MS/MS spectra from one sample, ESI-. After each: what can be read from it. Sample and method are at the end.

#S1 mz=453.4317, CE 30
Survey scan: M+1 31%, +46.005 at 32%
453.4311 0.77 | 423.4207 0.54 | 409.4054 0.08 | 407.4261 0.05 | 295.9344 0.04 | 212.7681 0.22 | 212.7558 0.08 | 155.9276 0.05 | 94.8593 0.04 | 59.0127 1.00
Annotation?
The ion is C29H57O3-. RT 819 s.

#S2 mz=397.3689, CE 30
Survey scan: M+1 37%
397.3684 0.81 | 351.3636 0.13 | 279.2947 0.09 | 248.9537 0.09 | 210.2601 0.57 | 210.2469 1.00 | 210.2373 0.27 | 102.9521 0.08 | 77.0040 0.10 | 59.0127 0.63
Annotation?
The ion is C25H49O3-. A better scan would help confirm this. RT 821 s.

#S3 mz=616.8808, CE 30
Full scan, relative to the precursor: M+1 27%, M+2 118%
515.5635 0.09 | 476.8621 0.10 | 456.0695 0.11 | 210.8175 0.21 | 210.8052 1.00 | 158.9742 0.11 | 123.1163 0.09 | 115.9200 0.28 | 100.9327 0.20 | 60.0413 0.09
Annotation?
Reads as inorganic or metal-containing ion. (p = 0.65). RT 821 s.

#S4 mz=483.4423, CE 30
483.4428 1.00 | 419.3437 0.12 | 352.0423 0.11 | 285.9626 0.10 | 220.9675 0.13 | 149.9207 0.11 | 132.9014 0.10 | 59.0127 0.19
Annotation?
Ion formula probably C30H59O4-. The spectrum may be mixed. RT 821 s.

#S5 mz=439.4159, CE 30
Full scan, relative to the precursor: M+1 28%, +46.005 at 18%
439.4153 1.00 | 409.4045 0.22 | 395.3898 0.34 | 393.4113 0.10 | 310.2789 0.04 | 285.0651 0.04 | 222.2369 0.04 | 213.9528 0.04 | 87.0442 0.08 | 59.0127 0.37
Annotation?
The ion is C28H55O3-. (p = 0.99). RT 823 s.
Annotated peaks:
  87.0442 = C4H7O2-
  395.3898 = C26H51O2- (loss of C2H4O)
  409.4045 = C27H53O2- (loss of CH2O)
  439.4153 = precursor

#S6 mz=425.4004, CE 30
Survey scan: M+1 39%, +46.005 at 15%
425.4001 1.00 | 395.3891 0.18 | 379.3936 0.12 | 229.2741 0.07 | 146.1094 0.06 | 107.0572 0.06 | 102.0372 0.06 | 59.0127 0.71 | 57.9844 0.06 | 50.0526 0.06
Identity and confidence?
The ion is C27H53O3-. RT 825 s.

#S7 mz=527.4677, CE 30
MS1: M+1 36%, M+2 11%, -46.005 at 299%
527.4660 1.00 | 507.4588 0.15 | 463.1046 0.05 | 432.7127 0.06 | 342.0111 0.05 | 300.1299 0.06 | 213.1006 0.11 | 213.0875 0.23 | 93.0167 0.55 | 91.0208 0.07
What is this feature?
The ion is C32H63O5-. This ion alone may not settle the call. Some main peaks are unassigned, so the spectrum may be mixed. RT 825 s.

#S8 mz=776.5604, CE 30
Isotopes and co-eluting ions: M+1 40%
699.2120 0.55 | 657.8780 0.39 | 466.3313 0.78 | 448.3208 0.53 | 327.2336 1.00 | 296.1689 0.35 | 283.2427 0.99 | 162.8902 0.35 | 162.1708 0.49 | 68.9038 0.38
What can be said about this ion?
Probably PE O-40:6, C45H80NO7P, as [M-H]-. RT 827 s.

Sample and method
MS platform: Thermo Q Exactive HF-X Orbitrap
Run details: method: reversed phase C30, polarity switching; run type: pooled QC; material: Blood (plasma); sec fraction: QC Pool; sample source: Plasma VLDL Fraction; chromatography: Reversed phase; Thermo Accucore C30 (150 x 2.1 mm, 2.6 µm)
Dataset: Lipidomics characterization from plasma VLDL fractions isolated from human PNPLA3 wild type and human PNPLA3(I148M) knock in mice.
